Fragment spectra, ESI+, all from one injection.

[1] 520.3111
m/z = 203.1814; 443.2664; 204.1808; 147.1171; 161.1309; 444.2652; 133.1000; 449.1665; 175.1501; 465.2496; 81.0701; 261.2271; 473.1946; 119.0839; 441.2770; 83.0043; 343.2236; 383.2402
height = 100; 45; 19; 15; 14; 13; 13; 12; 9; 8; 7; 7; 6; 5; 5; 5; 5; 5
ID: Best ion formula, uncertain: C25H46NO10+. This scan alone may not settle the call. tR 363 s.

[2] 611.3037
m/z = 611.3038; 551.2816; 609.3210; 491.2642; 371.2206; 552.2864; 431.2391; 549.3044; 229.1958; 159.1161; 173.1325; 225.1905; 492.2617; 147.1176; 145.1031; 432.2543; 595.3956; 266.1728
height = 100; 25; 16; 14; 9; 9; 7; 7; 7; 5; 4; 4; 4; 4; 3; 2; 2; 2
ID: Best ion formula, uncertain: C29H48NaO12+. This scan alone may not settle the call. tR 358 s.
Fragment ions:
- m/z 611.3038 precursor
- m/z 551.2816 C27H44NaO10+ (C2H4O2 lost)
- m/z 549.3044 C28H46NaO9+ (CH2O3 lost)
- m/z 491.2642 C27H39O8+
- m/z 431.2391 C23H36NaO6+
- m/z 371.2206 C21H32NaO4+
- m/z 229.1958 C17H25+
- m/z 173.1325 C13H17+
- m/z 159.1161 C12H15+

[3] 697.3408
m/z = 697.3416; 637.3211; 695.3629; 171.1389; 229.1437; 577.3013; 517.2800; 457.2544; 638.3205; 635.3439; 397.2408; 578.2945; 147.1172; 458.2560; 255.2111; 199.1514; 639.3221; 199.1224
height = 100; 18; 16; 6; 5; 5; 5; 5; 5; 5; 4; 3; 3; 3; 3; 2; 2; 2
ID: Best ion formula, uncertain: C33H54NaO14+. This scan alone may not settle the call. tR 364 s.

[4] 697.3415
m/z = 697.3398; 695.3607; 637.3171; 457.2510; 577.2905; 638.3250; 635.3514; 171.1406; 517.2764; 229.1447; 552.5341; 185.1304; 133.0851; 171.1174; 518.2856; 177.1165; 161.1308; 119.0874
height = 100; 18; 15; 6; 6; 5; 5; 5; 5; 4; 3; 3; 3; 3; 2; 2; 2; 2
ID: Best ion formula, uncertain: C33H54NaO14+. This scan alone may not settle the call. tR 363 s.

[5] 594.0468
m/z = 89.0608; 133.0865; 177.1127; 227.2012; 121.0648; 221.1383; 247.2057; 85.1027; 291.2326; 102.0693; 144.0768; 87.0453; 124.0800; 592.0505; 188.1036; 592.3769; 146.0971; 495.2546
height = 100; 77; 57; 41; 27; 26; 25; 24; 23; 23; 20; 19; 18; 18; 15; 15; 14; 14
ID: Low-mass fragments fit 146.0971 C10H12N+, 121.0648 C8H9O+. tR 369 s.

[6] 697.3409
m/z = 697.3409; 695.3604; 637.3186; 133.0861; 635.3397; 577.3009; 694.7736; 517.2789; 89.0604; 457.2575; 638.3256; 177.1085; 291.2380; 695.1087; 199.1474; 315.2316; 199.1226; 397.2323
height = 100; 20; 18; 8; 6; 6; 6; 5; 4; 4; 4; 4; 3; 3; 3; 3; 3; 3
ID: Best ion formula, uncertain: C33H54NaO14+. This scan alone may not settle the call. tR 365 s.
Fragment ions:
- m/z 697.3409 precursor
- m/z 637.3186 C31H50NaO12+ (C2H4O2 lost)
- m/z 635.3397 C32H52NaO11+ (CH2O3 lost)
- m/z 577.3009 C31H45O10+
- m/z 517.2789 C27H42NaO8+
- m/z 457.2575 C25H38NaO6+
- m/z 397.2323 C23H34NaO4+
- m/z 315.2316 C21H31O2+
- m/z 199.1474 C15H19+
- m/z 89.0604 C4H9O2+

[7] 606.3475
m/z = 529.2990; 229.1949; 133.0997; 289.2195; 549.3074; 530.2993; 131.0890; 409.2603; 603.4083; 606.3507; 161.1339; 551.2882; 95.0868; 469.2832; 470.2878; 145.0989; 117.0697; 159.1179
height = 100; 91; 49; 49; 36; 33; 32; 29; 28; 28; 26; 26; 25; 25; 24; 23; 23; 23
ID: Best ion formula, uncertain: C29H52NO12+. This scan alone may not settle the call. tR 358 s.
Fragment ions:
- m/z 606.3507 precursor
- m/z 529.2990 C27H45O10+ (C2H7NO2 lost)
- m/z 470.2878 C28H40NO5+
- m/z 469.2832 C28H39NO5+•
- m/z 229.1949 C17H25+
- m/z 117.0697 C9H9+

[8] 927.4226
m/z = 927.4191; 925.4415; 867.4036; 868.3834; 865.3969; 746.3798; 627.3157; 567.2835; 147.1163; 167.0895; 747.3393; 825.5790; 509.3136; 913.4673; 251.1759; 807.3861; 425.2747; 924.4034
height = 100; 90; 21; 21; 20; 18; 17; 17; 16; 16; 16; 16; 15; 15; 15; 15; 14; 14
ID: Best ion formula, uncertain: C43H68NaO20+. This scan alone may not settle the call. tR 359 s.

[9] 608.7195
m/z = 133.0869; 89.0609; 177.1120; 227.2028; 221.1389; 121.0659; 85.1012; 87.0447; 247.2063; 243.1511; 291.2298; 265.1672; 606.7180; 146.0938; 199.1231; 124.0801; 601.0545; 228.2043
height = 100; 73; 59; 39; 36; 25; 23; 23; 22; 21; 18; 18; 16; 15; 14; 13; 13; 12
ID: Low-mass fragments fit 87.0447 C4H7O2+, 85.1012 C6H13+. tR 369 s.

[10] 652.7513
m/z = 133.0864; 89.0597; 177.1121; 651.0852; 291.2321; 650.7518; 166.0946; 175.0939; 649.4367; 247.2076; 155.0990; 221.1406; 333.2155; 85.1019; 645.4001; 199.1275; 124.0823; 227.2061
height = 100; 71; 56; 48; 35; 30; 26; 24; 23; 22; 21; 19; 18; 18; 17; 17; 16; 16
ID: Low-mass fragments fit 89.0597 C4H9O2+, 85.1019 C6H13+. Possible markers: 89.0597 (polyethylene glycol unit). tR 367 s.

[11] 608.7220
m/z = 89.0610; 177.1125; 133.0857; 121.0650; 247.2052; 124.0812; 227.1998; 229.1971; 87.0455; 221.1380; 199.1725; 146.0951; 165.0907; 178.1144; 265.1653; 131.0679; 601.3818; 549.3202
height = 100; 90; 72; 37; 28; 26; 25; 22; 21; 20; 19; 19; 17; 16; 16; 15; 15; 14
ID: Low-mass fragments fit 121.0650 C8H9O+. tR 368 s.

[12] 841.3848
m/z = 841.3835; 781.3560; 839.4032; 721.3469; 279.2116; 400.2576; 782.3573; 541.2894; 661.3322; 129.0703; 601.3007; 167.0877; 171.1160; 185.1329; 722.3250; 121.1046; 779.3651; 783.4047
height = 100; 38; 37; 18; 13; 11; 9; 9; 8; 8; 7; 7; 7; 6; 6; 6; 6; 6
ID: Best ion formula, uncertain: C39H62NaO18+. Another ion of the same compound would help confirm this. tR 359 s.
Fragment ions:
- m/z 841.3835 precursor
- m/z 781.3560 C37H58NaO16+ (C2H4O2 lost)
- m/z 279.2116 C21H27+
- m/z 185.1329 C14H17+
- m/z 171.1160 C13H15+
- m/z 129.0703 C10H9+

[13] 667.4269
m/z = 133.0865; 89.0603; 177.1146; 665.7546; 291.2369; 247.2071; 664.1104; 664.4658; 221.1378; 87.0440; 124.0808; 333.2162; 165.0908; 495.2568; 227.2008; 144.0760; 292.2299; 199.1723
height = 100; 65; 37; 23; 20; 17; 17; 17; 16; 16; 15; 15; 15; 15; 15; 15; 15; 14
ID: Low-mass fragments fit 144.0760 C5H10N3O2+, 89.0603 C4H9O2+, 87.0440 C4H7O2+. Possible markers: 89.0603 (polyethylene glycol unit). tR 367 s.

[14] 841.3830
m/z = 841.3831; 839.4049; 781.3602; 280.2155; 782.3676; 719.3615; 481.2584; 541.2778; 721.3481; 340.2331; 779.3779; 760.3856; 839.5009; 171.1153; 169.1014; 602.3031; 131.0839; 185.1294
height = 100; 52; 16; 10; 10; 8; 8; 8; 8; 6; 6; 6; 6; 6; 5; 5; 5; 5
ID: Best ion formula, uncertain: C39H62NaO18+. Another ion of the same compound would help confirm this. tR 358 s.
Fragment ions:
- m/z 841.3831 precursor
- m/z 781.3602 C37H58NaO16+ (C2H4O2 lost)
- m/z 779.3779 C38H60NaO15+ (CH2O3 lost)
- m/z 541.2778 C29H42NaO8+
- m/z 481.2584 C20H42NaO11+
- m/z 169.1014 C13H13+

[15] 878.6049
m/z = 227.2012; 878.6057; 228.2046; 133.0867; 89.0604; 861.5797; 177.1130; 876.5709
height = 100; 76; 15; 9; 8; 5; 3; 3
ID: Likely CCCCCCCCCCCC(=O)OCCOCCOCCOCCOCCOCCOCCOCCOCCOCCOCCOCCOCCOCCOCCO or a close isomer (C42H84O17, [M+NH4]+). Likely class: Fatty Acyls. tR 371 s.
Fragment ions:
- m/z 878.6057 precursor
- m/z 861.5797 C42H85O17+ (NH3 lost)
- m/z 227.2012 C14H27O2+
- m/z 89.0604 C4H9O2+
Ranked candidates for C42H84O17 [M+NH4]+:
- CCCCCCCCCCCC(=O)OCCOCCOCCOCCOCCOCCOCCOCCOCCOCCOCCOCCOCCOCCOCCO (0.76)
- other (0.24)

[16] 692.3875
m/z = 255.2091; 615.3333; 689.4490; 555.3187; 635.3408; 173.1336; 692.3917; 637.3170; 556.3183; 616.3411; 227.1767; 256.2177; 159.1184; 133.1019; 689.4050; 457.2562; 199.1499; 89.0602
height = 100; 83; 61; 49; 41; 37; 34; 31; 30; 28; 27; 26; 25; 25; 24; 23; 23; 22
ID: Best ion formula, uncertain: C33H58NO14+. This scan alone may not settle the call. tR 363 s.

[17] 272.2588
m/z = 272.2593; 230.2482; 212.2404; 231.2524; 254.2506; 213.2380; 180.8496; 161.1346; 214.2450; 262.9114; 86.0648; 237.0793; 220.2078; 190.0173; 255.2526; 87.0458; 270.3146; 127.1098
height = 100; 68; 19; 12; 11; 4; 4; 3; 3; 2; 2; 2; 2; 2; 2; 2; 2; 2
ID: The ion is C16H34NO2+. This scan alone may not settle the call. tR 361 s.
Fragment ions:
- m/z 272.2593 precursor
- m/z 230.2482 C14H32NO+ (C2H2O lost)

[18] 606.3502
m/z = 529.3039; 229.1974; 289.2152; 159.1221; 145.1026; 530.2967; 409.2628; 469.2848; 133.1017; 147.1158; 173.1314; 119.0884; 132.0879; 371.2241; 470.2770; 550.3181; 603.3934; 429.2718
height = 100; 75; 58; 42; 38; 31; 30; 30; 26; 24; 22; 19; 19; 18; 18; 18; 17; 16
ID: Best ion formula, uncertain: C29H52NO12+. This scan alone may not settle the call. tR 359 s.

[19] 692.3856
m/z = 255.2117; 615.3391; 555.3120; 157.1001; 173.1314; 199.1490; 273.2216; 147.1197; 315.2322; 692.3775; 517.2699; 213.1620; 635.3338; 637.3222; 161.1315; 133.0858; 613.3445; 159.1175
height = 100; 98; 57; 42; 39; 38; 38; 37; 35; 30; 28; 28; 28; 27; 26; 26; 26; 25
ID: Best ion formula, uncertain: C33H58NO14+. This scan alone may not settle the call. tR 364 s.
Fragment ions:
- m/z 692.3775 precursor
- m/z 615.3391 C31H51O12+ (C2H7NO2 lost)
- m/z 555.3120 C29H47O10+
- m/z 315.2322 C21H31O2+
- m/z 273.2216 C19H29O+
- m/z 255.2117 C19H27+
- m/z 213.1620 C16H21+
- m/z 173.1314 C13H17+
- m/z 161.1315 C12H17+
- m/z 157.1001 C12H13+

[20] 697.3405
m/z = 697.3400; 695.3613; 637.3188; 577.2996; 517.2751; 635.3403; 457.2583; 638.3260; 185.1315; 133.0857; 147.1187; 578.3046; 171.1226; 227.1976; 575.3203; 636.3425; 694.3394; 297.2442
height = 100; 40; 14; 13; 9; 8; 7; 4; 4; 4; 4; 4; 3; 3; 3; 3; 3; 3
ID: Best ion formula, uncertain: C33H54NaO14+. This scan alone may not settle the call. tR 362 s.
Fragment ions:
- m/z 697.3400 precursor
- m/z 637.3188 C31H50NaO12+ (C2H4O2 lost)
- m/z 635.3403 C32H52NaO11+ (CH2O3 lost)
- m/z 517.2751 C27H42NaO8+
- m/z 185.1315 C14H17+

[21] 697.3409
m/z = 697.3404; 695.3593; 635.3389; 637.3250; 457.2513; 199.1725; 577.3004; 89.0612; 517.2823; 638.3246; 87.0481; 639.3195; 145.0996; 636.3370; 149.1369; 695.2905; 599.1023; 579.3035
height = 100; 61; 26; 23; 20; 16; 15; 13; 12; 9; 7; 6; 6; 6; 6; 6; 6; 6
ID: Best ion formula, uncertain: C33H54NaO14+. This scan alone may not settle the call. tR 362 s.

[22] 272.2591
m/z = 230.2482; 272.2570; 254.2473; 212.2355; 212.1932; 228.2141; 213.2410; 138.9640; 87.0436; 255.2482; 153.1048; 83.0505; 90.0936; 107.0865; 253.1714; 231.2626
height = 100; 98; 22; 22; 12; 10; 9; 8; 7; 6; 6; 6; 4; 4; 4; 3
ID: C16H34NO2+; most likely C16H33NO2 as [M+H]+. No structure assigned. This scan alone may not settle the call. tR 359 s.
Fragment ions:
- m/z 272.2570 precursor
- m/z 254.2473 C16H32NO+ (H2O lost)
- m/z 230.2482 C14H32NO+ (C2H2O lost)
- m/z 212.2355 C14H30N+ (C2H4O2 lost)
- m/z 87.0436 C4H7O2+

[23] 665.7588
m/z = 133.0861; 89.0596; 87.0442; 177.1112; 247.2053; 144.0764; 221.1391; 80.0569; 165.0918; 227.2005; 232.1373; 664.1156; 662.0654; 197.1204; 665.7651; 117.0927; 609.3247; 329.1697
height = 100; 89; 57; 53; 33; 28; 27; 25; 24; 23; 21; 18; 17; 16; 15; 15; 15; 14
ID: Low-mass fragments fit 89.0596 C4H9O2+, 87.0442 C4H7O2+. Possible markers: 89.0596 (polyethylene glycol unit). tR 366 s.

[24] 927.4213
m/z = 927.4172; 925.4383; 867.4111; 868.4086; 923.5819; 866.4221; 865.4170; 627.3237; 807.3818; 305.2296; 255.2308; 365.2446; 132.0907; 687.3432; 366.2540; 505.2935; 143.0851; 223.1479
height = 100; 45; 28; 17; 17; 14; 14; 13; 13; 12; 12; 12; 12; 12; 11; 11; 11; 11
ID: Best ion formula, uncertain: C43H68NaO20+. This scan alone may not settle the call. tR 365 s.

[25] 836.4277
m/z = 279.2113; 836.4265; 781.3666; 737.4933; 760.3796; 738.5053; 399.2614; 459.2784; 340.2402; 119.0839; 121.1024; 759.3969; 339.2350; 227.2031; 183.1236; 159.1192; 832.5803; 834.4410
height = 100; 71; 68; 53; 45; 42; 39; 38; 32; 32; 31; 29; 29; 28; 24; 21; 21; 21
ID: Best ion formula, uncertain: C39H66NO18+. This scan alone may not settle the call. tR 360 s.

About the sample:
Sample origin: Homo sapiens
Mass spectrometer: maXis impact HD
Study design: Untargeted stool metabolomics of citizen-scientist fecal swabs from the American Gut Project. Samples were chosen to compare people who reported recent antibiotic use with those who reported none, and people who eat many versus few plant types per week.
Extract: 90% ethanol-water
Method: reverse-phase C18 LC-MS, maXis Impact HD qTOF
Material: stool (fecal swab)
Dataset: American Gut Phase 1 - Metabolomics
